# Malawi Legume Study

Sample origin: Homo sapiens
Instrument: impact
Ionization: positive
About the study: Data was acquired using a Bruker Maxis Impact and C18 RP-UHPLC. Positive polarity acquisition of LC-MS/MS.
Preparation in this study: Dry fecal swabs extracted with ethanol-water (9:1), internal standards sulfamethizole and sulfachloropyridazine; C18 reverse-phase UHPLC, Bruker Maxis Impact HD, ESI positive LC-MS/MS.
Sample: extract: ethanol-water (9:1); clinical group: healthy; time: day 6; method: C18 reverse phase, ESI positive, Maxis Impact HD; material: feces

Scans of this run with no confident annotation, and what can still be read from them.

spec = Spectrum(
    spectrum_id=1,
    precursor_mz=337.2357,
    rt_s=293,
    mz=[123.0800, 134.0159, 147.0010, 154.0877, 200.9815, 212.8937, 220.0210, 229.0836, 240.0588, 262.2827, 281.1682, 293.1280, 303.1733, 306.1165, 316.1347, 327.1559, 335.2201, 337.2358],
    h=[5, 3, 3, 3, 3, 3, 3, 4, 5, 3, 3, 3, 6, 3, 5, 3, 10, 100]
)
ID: Tentative composition C18H34NaO4+.

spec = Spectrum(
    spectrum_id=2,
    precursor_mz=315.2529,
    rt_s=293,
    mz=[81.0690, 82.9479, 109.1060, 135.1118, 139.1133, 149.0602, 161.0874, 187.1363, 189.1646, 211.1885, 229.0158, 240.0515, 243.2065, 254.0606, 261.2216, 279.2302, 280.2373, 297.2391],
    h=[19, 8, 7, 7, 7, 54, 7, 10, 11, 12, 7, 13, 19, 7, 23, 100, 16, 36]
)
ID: C18H35O4+; most likely C18H34O4 as [M+H]+. No structure assigned.

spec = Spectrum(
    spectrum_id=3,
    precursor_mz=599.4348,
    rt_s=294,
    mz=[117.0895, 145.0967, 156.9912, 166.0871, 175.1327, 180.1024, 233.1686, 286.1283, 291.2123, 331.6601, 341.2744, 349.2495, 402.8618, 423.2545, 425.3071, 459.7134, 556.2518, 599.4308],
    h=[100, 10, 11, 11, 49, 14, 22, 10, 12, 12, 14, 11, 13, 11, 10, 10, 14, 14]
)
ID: Tentative composition C30H63O11+.

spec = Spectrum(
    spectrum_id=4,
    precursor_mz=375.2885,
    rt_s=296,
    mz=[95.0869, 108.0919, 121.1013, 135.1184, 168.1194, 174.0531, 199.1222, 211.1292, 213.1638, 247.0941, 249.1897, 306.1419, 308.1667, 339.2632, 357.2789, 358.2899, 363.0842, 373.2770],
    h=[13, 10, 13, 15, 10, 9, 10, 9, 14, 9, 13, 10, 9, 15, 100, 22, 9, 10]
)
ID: Ion formula C24H39O3+; adduct and structure open.

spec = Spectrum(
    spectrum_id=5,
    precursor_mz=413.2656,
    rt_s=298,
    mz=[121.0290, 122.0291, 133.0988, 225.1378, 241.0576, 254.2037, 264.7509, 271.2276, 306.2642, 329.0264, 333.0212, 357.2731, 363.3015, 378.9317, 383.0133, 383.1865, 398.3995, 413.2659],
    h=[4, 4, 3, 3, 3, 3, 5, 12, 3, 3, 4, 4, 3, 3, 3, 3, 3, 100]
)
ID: Tentative composition C24H38NaO4+. This scan alone may not settle the call.

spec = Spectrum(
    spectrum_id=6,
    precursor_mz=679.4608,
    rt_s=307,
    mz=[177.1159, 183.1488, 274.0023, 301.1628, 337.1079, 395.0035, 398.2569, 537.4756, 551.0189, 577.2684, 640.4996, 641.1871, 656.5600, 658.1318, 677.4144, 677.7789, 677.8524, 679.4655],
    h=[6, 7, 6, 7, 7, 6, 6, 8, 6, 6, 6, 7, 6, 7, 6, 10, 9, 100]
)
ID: Tentative composition C33H68NaO12+. Another ion of the same compound would help confirm this.

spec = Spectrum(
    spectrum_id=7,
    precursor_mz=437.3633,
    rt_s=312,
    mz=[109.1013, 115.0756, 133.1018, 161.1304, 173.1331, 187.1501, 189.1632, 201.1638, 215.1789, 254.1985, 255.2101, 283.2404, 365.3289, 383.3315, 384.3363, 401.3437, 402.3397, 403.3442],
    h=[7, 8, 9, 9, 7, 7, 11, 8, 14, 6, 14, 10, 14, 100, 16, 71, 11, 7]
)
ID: C27H49O4+; most likely C27H48O4 as [M+H]+. No structure assigned. Class: Steroids and steroid derivatives. This scan alone may not settle the call. (p = 0.92).
Annotated peaks: 401.3437 C27H45O2+ | 383.3315 C27H43O+ | 215.1789 C16H23+ | 201.1638 C15H21+ | 189.1632 C14H21+ | 173.1331 C13H17+ | 133.1018 C10H13+ | 115.0756 C6H11O2+ | 109.1013 C8H13+

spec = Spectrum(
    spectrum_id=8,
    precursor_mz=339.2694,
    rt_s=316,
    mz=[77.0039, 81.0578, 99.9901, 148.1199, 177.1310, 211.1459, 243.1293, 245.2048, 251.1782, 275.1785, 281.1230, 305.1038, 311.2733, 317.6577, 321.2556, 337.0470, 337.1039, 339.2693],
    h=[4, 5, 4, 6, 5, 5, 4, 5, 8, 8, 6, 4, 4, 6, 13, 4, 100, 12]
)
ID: Tentative composition C24H35O+. This scan alone may not settle the call. Some main peaks are unassigned, so the spectrum may be mixed.
